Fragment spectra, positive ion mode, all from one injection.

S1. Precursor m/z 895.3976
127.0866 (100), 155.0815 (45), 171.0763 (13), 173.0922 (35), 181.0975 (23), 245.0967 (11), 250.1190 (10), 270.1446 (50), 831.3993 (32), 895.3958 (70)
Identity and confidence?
[M+H]+ of C38H58N10O13S; a weak lead is CSCCC(NC(=O)C1CCCN1C(=O)CNC(=O)C1CC(O)CN1C(=O)C1CCCN1C(=O)CNC(=O)C1CC(O)CN1C(=O)C1CCCN1C(=O)CN)C(=O)NCC(=O)O or something close to it. Estimated probability 0.51. Observed at 1.5 min.
Fragment ions: 895.3958: C38H59N10O13S+ precursor | 173.0922: C7H13N2O3+ | 171.0763: C7H11N2O3+ | 155.0815: C7H11N2O2+ | 127.0866: C6H11N2O+

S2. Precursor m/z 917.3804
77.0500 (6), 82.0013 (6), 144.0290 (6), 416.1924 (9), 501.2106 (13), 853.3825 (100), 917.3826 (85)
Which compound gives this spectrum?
[M+Na]+ of C38H58N10O13S; a weak lead is CSCCC(NC(=O)C1CCCN1C(=O)CNC(=O)C1CC(O)CN1C(=O)C1CCCN1C(=O)CNC(=O)C1CC(O)CN1C(=O)C1CCCN1C(=O)CN)C(=O)NCC(=O)O or something close to it. This ion alone may not settle the call. Estimated probability 0.51. Observed at 1.6 min.

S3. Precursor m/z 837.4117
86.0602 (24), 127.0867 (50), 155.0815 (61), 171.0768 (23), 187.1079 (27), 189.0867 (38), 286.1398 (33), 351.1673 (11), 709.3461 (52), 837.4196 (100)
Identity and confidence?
Small ions: 127.0867 C6H11N2O+, 86.0602 C4H8NO+. Formula: undetermined. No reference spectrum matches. Observed at 1.6 min.

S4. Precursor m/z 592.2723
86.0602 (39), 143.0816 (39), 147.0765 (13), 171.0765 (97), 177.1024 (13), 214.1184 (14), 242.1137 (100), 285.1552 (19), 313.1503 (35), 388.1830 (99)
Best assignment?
Likely formula C26H37N7O9 ([M+H]+, ion C26H38N7O9+). Estimated probability 0.82. Observed at 1.6 min.
Fragment ions: 388.1830: C15H26N5O7+ | 214.1184: C9H16N3O3+ | 177.1024: C10H13N2O+ | 171.0765: C7H11N2O3+ | 147.0765: C5H11N2O3+ | 143.0816: C6H11N2O2+ | 86.0602: C4H8NO+
Candidates for C26H37N7O9 [M+H]+, with the chance of each: CC(NC(=O)CNC(=O)C1CC(O)CN1C(=O)C(Cc1ccccc1)NC(=O)CN)C(=O)NC(C)C(=O)NCC(=O)O (in silico): 0.15 | not listed: 0.85

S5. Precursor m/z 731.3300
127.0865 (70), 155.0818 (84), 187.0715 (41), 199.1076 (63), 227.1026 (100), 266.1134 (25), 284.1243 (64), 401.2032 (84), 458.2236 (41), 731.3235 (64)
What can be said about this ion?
Small ions: 155.0818 C7H11N2O2+. Tentative formulas, best first: C40H51N4O5S2+ 0.31; C27H51N6O17+ 0.23. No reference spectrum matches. Observed at 1.7 min.

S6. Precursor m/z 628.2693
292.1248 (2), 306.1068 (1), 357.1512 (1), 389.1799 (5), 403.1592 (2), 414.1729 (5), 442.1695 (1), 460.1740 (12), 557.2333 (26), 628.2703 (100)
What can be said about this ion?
Ion formula probably C27H39N7NaO9+. Estimated probability 0.61. Observed at 1.7 min.
Fragment ions: 628.2703: C27H39N7NaO9+ precursor | 292.1248: C9H18N5O6+
Candidates for C27H39N7O9 [M+Na]+, with the chance of each: CC(NC(=O)C1CCCN1C(=O)CNC(=O)C1CCCN1C(=O)C1CCCN1C(=O)CNC(=O)C1CCC(=O)N1)C(=O)O (in silico): 0.16 | not listed: 0.84

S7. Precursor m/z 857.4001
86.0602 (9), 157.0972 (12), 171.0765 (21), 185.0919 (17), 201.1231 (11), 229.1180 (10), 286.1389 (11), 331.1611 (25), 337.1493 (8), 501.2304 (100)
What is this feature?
Likely formula C35H56N10O15 ([M+H]+, ion C35H57N10O15+). Estimated probability 0.77. Observed at 1.7 min.
Fragment ions: 286.1389: C12H20N3O5+ | 229.1180: C10H17N2O4+ | 201.1231: C9H17N2O3+ | 185.0919: C8H13N2O3+ | 171.0765: C7H11N2O3+ | 157.0972: C7H13N2O2+ | 86.0602: C4H8NO+

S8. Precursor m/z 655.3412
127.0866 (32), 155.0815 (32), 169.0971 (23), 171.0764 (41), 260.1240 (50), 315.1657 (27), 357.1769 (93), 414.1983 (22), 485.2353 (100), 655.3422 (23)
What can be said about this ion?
Ion formula probably C28H47N8O10+. Estimated probability 0.58. Observed at 1.8 min.
Fragment ions: 655.3422: C28H47N8O10+ precursor | 485.2353: C20H33N6O8+ | 414.1983: C17H28N5O7+ | 260.1240: C10H18N3O5+ | 171.0764: C7H11N2O3+ | 169.0971: C8H13N2O2+ | 155.0815: C7H11N2O2+ | 127.0866: C6H11N2O+

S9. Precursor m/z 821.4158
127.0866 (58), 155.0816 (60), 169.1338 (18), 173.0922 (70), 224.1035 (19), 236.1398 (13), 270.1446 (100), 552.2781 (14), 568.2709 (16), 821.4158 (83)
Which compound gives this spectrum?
Ion formula probably C36H57N10O12+. Estimated probability 0.52. Observed at 1.8 min.
Fragment ions: 821.4158: C36H57N10O12+ precursor | 270.1446: C12H20N3O4+ | 236.1398: C12H18N3O2+ | 224.1035: C10H14N3O3+ | 173.0922: C7H13N2O3+ | 169.1338: C9H17N2O+ | 155.0816: C7H11N2O2+ | 127.0866: C6H11N2O+

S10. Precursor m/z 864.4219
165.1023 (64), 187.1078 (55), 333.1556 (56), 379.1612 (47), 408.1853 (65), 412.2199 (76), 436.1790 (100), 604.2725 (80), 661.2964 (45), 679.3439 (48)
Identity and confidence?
Formula: undetermined. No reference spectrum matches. Observed at 1.8 min.

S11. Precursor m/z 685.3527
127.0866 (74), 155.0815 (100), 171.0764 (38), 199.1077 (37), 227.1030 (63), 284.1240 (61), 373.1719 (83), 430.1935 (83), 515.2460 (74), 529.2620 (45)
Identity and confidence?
Ion formula probably C29H49N8O11+. Estimated probability 0.67. Observed at 1.8 min.
Fragment ions: 515.2460: C21H35N6O9+ | 430.1935: C17H28N5O8+ | 199.1077: C9H15N2O3+ | 171.0764: C7H11N2O3+ | 155.0815: C7H11N2O2+ | 127.0866: C6H11N2O+

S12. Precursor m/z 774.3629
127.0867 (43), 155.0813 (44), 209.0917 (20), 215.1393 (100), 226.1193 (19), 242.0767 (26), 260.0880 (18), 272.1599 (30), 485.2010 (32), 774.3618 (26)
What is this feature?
Formula: undetermined. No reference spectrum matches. Observed at 1.8 min.

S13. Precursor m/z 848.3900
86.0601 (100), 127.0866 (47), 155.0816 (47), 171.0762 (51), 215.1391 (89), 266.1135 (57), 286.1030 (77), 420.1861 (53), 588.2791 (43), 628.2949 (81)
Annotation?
Small ions: 171.0762 C7H11N2O3+, 86.0601 C4H8NO+. Formula: undetermined. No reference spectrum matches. Observed at 1.9 min.

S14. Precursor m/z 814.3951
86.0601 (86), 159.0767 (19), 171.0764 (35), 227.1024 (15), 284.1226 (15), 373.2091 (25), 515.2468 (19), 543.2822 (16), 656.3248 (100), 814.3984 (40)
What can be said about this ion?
Small ions: 171.0764 C7H11N2O3+, 159.0767 C6H11N2O3+, 86.0601 C4H8NO+. Formula: undetermined. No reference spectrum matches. Observed at 1.9 min.

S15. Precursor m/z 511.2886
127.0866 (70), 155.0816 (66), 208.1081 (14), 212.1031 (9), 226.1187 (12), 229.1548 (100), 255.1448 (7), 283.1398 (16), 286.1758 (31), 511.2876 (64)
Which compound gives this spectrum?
Likely formula C23H38N6O7 ([M+H]+, ion C23H39N6O7+). Estimated probability 0.77. Observed at 1.9 min.
Fragment ions: 511.2876: C23H39N6O7+ precursor | 286.1758: C13H24N3O4+ | 283.1398: C12H19N4O4+ | 229.1548: C11H21N2O3+ | 226.1187: C10H16N3O3+ | 212.1031: C9H14N3O3+ | 208.1081: C10H14N3O2+ | 155.0816: C7H11N2O2+ | 127.0866: C6H11N2O+

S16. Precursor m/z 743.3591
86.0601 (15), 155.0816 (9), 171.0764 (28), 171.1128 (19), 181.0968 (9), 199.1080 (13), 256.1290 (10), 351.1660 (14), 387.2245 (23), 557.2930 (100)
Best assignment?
Likely formula C31H50N8O13 ([M+H]+, ion C31H51N8O13+). Estimated probability 0.74. Observed at 1.9 min.
Fragment ions: 256.1290: C11H18N3O4+ | 199.1080: C9H15N2O3+ | 181.0968: C9H13N2O2+ | 171.1128: C8H15N2O2+ | 171.0764: C7H11N2O3+ | 155.0816: C7H11N2O2+ | 86.0601: C4H8NO+

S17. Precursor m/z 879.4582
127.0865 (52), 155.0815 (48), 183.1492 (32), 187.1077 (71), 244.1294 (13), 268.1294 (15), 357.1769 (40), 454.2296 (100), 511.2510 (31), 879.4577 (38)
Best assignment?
Ion formula probably C39H63N10O13+. Estimated probability 0.68. Observed at 2.0 min.
Fragment ions: 879.4577: C39H63N10O13+ precursor | 187.1077: C8H15N2O3+ | 183.1492: C10H19N2O+ | 155.0815: C7H11N2O2+ | 127.0865: C6H11N2O+

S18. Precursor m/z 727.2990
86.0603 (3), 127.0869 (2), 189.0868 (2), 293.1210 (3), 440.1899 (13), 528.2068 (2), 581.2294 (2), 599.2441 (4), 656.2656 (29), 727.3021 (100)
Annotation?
Ion formula probably C31H44N8NaO11+. Estimated probability 0.74. Observed at 2.0 min.
Fragment ions: 727.3021: C31H44N8NaO11+ precursor | 127.0869: C6H11N2O+ | 86.0603: C4H8NO+

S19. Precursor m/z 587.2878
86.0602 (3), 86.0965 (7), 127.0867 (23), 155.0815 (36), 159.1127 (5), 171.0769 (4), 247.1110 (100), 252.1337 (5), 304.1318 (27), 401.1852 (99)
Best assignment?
Likely formula C25H42N6O8S ([M+H]+, ion C25H43N6O8S+). Estimated probability 0.86. Observed at 2.0 min.
Fragment ions: 401.1852: C17H29N4O5S+ | 252.1337: C12H18N3O3+ | 171.0769: C7H11N2O3+ | 159.1127: C7H15N2O2+ | 155.0815: C7H11N2O2+ | 127.0867: C6H11N2O+ | 86.0965: C5H12N+

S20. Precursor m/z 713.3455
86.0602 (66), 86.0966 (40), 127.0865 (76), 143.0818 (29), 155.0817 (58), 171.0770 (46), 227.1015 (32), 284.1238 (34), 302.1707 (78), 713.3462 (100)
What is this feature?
Likely formula C30H48N8O12 ([M+H]+, ion C30H49N8O12+). Estimated probability 0.75. Observed at 2.0 min.
Fragment ions: 713.3462: C30H49N8O12+ precursor | 302.1707: C13H24N3O5+ | 284.1238: C12H18N3O5+ | 171.0770: C7H11N2O3+ | 155.0817: C7H11N2O2+ | 143.0818: C6H11N2O2+ | 127.0865: C6H11N2O+ | 86.0966: C5H12N+ | 86.0602: C4H8NO+

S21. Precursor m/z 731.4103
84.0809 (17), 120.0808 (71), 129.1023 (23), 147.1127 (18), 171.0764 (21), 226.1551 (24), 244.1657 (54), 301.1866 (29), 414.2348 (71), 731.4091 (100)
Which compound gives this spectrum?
Likely formula C35H54N8O9 ([M+H]+, ion C35H55N8O9+). Estimated probability 0.74. Observed at 2.0 min.
Fragment ions: 731.4091: C35H55N8O9+ precursor | 414.2348: C18H32N5O6+ | 301.1866: C13H25N4O4+ | 244.1657: C11H22N3O3+ | 226.1551: C11H20N3O2+ | 171.0764: C7H11N2O3+ | 147.1127: C6H15N2O2+ | 129.1023: C6H13N2O+ | 120.0808: C8H10N+ | 84.0809: C5H10N+

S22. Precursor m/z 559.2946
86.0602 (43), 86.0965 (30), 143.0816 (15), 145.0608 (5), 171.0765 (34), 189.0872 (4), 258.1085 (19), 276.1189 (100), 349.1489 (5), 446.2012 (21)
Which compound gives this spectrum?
Small ions: 171.0765 C7H11N2O3+, 143.0816 C6H11N2O2+, 86.0965 C5H12N+, 86.0602 C4H8NO+. Commonly read as 86.0965 (leucine or isoleucine immonium), though other structures fit. Formula: undetermined. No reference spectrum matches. Observed at 2.0 min.

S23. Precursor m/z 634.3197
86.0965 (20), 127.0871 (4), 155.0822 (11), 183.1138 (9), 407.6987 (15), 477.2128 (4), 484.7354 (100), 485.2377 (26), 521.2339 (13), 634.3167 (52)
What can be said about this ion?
Composition C29H44N7O9+; not identified further. A better scan would help confirm this. Observed at 2.0 min.

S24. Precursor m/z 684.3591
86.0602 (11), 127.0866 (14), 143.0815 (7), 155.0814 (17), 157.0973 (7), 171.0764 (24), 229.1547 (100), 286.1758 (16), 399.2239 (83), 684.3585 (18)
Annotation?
Small ions: 171.0764 C7H11N2O3+, 143.0815 C6H11N2O2+, 86.0602 C4H8NO+. Formula: undetermined. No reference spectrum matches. Observed at 2.1 min.

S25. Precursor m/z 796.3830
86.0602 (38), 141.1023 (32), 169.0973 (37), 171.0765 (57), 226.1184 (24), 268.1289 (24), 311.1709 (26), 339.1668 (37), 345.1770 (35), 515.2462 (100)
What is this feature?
Ion formula probably C34H54N9O13+. Estimated probability 0.67. Observed at 2.1 min.
Fragment ions: 268.1289: C12H18N3O4+ | 226.1184: C10H16N3O3+ | 171.0765: C7H11N2O3+ | 169.0973: C8H13N2O2+ | 141.1023: C7H13N2O+ | 86.0602: C4H8NO+

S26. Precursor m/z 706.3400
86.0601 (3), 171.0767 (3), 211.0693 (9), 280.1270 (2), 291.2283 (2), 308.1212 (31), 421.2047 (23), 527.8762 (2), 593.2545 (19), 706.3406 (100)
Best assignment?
Ion formula probably C32H48N7O11+. This ion alone may not settle the call. Estimated probability 0.63. Observed at 2.1 min.
Fragment ions: 706.3406: C32H48N7O11+ precursor | 593.2545: C26H37N6O10+ | 308.1212: C9H18N5O7+ | 171.0767: C7H11N2O3+ | 86.0601: C4H8NO+

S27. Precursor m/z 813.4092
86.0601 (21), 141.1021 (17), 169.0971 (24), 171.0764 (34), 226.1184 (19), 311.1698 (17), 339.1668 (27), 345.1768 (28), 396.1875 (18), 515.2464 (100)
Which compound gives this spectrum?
Small ions: 171.0764 C7H11N2O3+, 86.0601 C4H8NO+. Formula: undetermined. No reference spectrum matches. Observed at 2.1 min.

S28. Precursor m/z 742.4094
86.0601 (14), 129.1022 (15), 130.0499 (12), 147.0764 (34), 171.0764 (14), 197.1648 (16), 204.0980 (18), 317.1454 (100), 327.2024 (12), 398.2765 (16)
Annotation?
Ion formula probably C32H56N9O11+. Estimated probability 0.78. Observed at 2.1 min.
Fragment ions: 204.0980: C7H14N3O4+ | 197.1648: C11H21N2O+ | 171.0764: C7H11N2O3+ | 147.0764: C5H11N2O3+ | 130.0499: C5H8NO3+ | 129.1022: C6H13N2O+ | 86.0601: C4H8NO+

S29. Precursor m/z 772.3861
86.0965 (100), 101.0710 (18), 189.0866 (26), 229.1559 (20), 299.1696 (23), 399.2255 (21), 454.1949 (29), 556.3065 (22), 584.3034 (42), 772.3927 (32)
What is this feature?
Small ions: 101.0710 C4H9N2O+, 86.0965 C5H12N+. Commonly read as 86.0965 (leucine or isoleucine immonium), though other structures fit. Formula: undetermined. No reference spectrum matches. Observed at 2.1 min.

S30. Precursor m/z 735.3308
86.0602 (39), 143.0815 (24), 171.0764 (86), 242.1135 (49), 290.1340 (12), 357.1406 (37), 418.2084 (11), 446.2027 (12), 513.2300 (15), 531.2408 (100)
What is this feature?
Likely formula C32H46N8O12 ([M+H]+, ion C32H47N8O12+). Estimated probability 0.81. Observed at 2.2 min.
Fragment ions: 531.2408: C21H35N6O10+ | 513.2300: C21H33N6O9+ | 290.1340: C11H20N3O6+ | 242.1135: C10H16N3O4+ | 171.0764: C7H11N2O3+ | 143.0815: C6H11N2O2+ | 86.0602: C4H8NO+
Candidates for C32H46N8O12 [M+H]+, with the chance of each: CC(NC(=O)CNC(=O)C1CC(O)CN1C(=O)C(Cc1ccccc1)NC(=O)CN)C(=O)NC(CC(=O)O)C(=O)NCC(=O)NC(C(=O)O)C(C)C (in silico): 0.14 | not listed: 0.86

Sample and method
Sample origin: Bacillus amyloliquefaciens
Instrument: Q Exactive
Time: 24 h
Medium: King's B agar
Genotype: wild type
Strain: FZB42
Treatment: monoculture
Project: PCL1606-amyloliquefaciens defin
Keywords: bacterial interactions
Repository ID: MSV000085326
